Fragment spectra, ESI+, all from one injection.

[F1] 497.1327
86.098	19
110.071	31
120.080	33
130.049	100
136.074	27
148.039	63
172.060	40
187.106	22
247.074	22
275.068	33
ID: Ion formula probably C20H25N4O9S+. tR 178 s.

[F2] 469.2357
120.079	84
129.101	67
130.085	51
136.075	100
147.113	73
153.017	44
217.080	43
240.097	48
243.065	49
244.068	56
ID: No confident formula. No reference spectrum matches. tR 165 s.

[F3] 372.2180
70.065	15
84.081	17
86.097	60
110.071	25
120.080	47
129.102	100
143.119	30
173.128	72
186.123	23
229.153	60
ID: By mass alone: 86.097 C5H12N+, 84.081 C5H10N+, 70.065 C4H8N+. Commonly read as 86.097 (leucine or isoleucine immonium), 84.081 (lysine or pipecolate immonium), though other structures fit. No confident formula. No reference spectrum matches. tR 168 s.

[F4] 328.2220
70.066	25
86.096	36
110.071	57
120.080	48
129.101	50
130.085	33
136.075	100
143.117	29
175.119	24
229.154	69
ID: C16H30N3O4+; most likely C16H29N3O4 as [M+H]+. No structure assigned. tR 160 s.
Ranked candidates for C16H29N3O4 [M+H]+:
  Diprotin B, CC(C)CC(NC(=O)C1CCCN1C(=O)C(N)C(C)C)C(=O)O (0.15)
  CCC(C)C(NC(=O)C1CCCN1C(=O)C(N)C(C)C)C(=O)O (0.11)
  other (0.74)

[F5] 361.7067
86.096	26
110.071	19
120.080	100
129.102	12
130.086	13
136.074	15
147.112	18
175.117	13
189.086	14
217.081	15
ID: By mass alone: 130.086 C6H12NO2+, 110.071 C5H8N3+, 86.096 C5H12N+. Commonly read as 110.071 (histidine immonium), 86.096 (leucine or isoleucine immonium), though other structures fit. No confident formula. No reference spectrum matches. tR 176 s.

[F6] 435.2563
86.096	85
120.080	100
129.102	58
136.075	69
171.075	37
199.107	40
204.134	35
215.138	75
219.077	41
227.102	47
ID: By mass alone: 171.075 C7H11N2O3+, 86.096 C5H12N+. Commonly read as 86.096 (leucine or isoleucine immonium), though other structures fit. No confident formula. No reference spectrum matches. tR 177 s.

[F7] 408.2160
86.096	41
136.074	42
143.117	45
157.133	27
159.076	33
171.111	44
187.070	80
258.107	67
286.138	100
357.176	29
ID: By mass alone: 159.076 C6H11N2O3+, 86.096 C5H12N+. Commonly read as 86.096 (leucine or isoleucine immonium), though other structures fit. No confident formula. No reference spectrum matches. tR 172 s.

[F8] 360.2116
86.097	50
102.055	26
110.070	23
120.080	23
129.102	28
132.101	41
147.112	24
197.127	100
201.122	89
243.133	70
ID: Tentatively Glu-Leu-Val, CC(C)CC(NC(=O)C(N)CCC(=O)O)C(=O)NC(C(=O)O)C(C)C or a related isomer (C16H29N3O6, [M+H]+). tR 163 s.
Ranked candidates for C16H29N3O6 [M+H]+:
  Val-Glu-Leu, CC(C)CC(NC(=O)C(CCC(=O)O)NC(=O)C(N)C(C)C)C(=O)O (0.11)
  Glu-Leu-Val, CC(C)CC(NC(=O)C(N)CCC(=O)O)C(=O)NC(C(=O)O)C(C)C (0.06)
  Val-Glu-Ile, CCC(C)C(NC(=O)C(CCC(=O)O)NC(=O)C(N)C(C)C)C(=O)O (0.06)
  Glu-Val-Leu, CC(C)CC(NC(=O)C(NC(=O)C(N)CCC(=O)O)C(C)C)C(=O)O (0.04)
  Glu-Ile-Val, CCC(C)C(NC(=O)C(N)CCC(=O)O)C(=O)NC(C(=O)O)C(C)C (0.03)
  other (0.70)

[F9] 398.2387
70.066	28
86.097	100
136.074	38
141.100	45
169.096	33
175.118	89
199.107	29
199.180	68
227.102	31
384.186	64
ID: By mass alone: 86.097 C5H12N+. Commonly read as 86.097 (leucine or isoleucine immonium), though other structures fit. No confident formula. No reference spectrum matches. tR 162 s.

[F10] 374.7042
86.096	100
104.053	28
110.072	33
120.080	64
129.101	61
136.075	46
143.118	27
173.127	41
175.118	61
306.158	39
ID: By mass alone: 86.096 C5H12N+. Commonly read as 86.096 (leucine or isoleucine immonium), though other structures fit. No confident formula. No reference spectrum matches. tR 166 s.

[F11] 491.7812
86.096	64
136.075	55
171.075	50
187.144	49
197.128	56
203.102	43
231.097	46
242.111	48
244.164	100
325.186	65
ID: By mass alone: 136.075 C8H10NO+, 86.096 C5H12N+. Commonly read as 136.075 (tyrosine immonium), 86.096 (leucine or isoleucine immonium), though other structures fit. No confident formula. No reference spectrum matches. tR 168 s.

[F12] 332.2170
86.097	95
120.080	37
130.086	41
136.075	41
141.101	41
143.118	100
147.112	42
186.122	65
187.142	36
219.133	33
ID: Ion formula probably C15H30N3O5+. tR 163 s.
Ranked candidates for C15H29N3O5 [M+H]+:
  Leu-Thr-Val, CC(C)CC(N)C(=O)NC(C(=O)NC(C(=O)O)C(C)C)C(C)O (0.07)
  Ile-Thr-Val, CCC(C)C(N)C(=O)NC(C(=O)NC(C(=O)O)C(C)C)C(C)O (0.05)
  CCC(C)C(N)C(=O)NC(CCO)C(=O)NC(C(=O)O)C(C)C (in silico) (0.04)
  other (0.84)

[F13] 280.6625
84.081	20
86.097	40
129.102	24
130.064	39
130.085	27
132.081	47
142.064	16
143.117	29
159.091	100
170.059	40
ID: No confident formula. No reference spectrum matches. tR 177 s.

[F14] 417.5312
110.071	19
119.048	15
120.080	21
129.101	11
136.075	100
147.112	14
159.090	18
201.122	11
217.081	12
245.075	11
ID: By mass alone: 159.090 C10H11N2+. Commonly read as 159.090 (tryptophan immonium), though other structures fit. No confident formula. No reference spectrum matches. tR 174 s.

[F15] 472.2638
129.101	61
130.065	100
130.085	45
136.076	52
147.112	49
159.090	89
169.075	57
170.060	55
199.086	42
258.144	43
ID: By mass alone: 159.090 C10H11N2+, 130.065 C9H8N+. Commonly read as 159.090 (tryptophan immonium), 130.065 (indole methylene), though other structures fit. Formula candidates: C22H38N3O8+ (score 0.20, explains 86%). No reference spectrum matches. tR 171 s.

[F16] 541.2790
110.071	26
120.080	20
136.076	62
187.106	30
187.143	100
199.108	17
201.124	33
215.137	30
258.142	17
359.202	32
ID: Ion formula probably C24H41N6O6S+. Another ion of the same compound would help confirm this. tR 171 s.

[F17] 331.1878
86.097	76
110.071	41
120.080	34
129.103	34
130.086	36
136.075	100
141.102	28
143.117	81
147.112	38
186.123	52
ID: By mass alone: 141.102 C7H13N2O+, 110.071 C5H8N3+, 86.097 C5H12N+. Commonly read as 110.071 (histidine immonium), 86.097 (leucine or isoleucine immonium), though other structures fit. No confident formula. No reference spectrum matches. tR 164 s.

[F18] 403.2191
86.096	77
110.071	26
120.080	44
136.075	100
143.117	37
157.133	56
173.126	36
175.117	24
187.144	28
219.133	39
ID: By mass alone: 157.133 C8H17N2O+, 86.096 C5H12N+. Commonly read as 86.096 (leucine or isoleucine immonium), though other structures fit. No confident formula. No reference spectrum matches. tR 171 s.

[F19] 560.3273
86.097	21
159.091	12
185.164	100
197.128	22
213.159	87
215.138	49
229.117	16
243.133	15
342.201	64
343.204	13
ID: Tentatively CCC(C)C(NC(=O)C(NC(=O)C(CC(C)C)NC(=O)C(N)CCC(=O)O)C(C)C)C(=O)NC(CO)C(=O)O or a related isomer (C25H45N5O9, [M+H]+). tR 177 s.

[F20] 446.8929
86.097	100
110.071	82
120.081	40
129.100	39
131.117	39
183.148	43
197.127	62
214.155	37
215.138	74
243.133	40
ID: By mass alone: 86.097 C5H12N+. Commonly read as 86.097 (leucine or isoleucine immonium), though other structures fit. No confident formula. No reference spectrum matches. tR 174 s.

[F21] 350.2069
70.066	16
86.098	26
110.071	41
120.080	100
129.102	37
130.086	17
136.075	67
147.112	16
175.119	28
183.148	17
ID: C18H28N3O4+; most likely C18H27N3O4 as [M+H]+. No structure assigned. tR 173 s.

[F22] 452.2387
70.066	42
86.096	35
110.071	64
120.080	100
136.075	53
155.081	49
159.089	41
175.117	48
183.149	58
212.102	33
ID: By mass alone: 86.096 C5H12N+. Commonly read as 86.096 (leucine or isoleucine immonium), though other structures fit. No confident formula. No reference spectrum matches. tR 175 s.

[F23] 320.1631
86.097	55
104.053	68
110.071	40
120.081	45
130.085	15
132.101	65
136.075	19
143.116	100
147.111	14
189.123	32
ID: By mass alone: 136.075 C8H10NO+. Commonly read as 136.075 (tyrosine immonium), though other structures fit. No confident formula. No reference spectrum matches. tR 168 s.

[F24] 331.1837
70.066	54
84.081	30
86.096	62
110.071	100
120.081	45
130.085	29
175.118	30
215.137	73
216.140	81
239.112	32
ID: By mass alone: 110.071 C5H8N3+, 86.096 C5H12N+, 84.081 C5H10N+. Commonly read as 110.071 (histidine immonium), 86.096 (leucine or isoleucine immonium), 84.081 (lysine or pipecolate immonium), though other structures fit. No confident formula. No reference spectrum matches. tR 166 s.

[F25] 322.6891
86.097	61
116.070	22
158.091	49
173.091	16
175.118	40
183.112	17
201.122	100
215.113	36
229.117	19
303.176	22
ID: By mass alone: 116.070 C5H10NO2+, 86.097 C5H12N+. Commonly read as 86.097 (leucine or isoleucine immonium), though other structures fit. No confident formula. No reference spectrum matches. tR 159 s.

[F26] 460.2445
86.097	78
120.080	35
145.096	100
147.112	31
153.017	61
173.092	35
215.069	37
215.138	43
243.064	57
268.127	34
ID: By mass alone: 145.096 C6H13N2O2+. No confident formula. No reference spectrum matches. tR 165 s.

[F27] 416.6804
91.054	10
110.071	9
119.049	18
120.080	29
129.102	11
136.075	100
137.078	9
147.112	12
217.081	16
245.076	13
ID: By mass alone: 110.071 C5H8N3+, 91.054 C7H7+. No confident formula. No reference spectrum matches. tR 175 s.

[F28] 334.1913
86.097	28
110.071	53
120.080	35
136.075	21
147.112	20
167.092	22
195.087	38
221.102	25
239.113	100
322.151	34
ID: By mass alone: 136.075 C8H10NO+, 110.071 C5H8N3+, 86.097 C5H12N+. Commonly read as 136.075 (tyrosine immonium), 110.071 (histidine immonium), 86.097 (leucine or isoleucine immonium), though other structures fit. No confident formula. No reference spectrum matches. tR 173 s.

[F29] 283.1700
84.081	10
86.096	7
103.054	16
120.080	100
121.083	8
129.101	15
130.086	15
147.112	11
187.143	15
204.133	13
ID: By mass alone: 103.054 C8H7+, 86.096 C5H12N+, 84.081 C5H10N+. No confident formula. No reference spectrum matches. tR 165 s.

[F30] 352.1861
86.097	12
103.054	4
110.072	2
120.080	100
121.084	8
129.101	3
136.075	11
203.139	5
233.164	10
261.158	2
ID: Tentatively Phe-Ser-Val, CC(C)C(NC(=O)C(CO)NC(=O)C(N)Cc1ccccc1)C(=O)O or a related isomer (C17H25N3O5, [M+H]+). tR 170 s.

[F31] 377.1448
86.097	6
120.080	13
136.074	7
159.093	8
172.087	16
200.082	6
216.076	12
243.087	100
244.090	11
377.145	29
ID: Likely Riboflavin, Cc1cc2nc3c(=O)[nH]c(=O)nc-3n(CC(O)C(O)C(O)CO)c2cc1C (C17H20N4O6, [M+H]+). Class: Pteridines and derivatives. tR 169 s.
Ranked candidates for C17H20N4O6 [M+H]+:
  Riboflavin, Cc1cc2nc3c(=O)[nH]c(=O)nc-3n(CC(O)C(O)C(O)CO)c2cc1C (0.90)
  other (0.10)

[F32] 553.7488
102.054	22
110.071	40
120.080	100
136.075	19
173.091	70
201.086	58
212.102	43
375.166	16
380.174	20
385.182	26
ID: By mass alone: 173.091 C7H13N2O3+, 136.075 C8H10NO+, 102.054 C4H8NO2+. Commonly read as 136.075 (tyrosine immonium), though other structures fit. No confident formula. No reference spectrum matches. tR 174 s.

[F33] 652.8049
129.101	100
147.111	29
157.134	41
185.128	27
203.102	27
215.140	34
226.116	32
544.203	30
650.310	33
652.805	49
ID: By mass alone: 157.134 C8H17N2O+. No confident formula. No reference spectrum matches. tR 176 s.

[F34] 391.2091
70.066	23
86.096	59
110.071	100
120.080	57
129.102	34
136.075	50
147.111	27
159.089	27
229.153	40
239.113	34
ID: By mass alone: 110.071 C5H8N3+, 86.096 C5H12N+. Commonly read as 110.071 (histidine immonium), 86.096 (leucine or isoleucine immonium), though other structures fit. No confident formula. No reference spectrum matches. tR 176 s.

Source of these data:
Organism or sample type: Mus musculus
MS platform: impact
Study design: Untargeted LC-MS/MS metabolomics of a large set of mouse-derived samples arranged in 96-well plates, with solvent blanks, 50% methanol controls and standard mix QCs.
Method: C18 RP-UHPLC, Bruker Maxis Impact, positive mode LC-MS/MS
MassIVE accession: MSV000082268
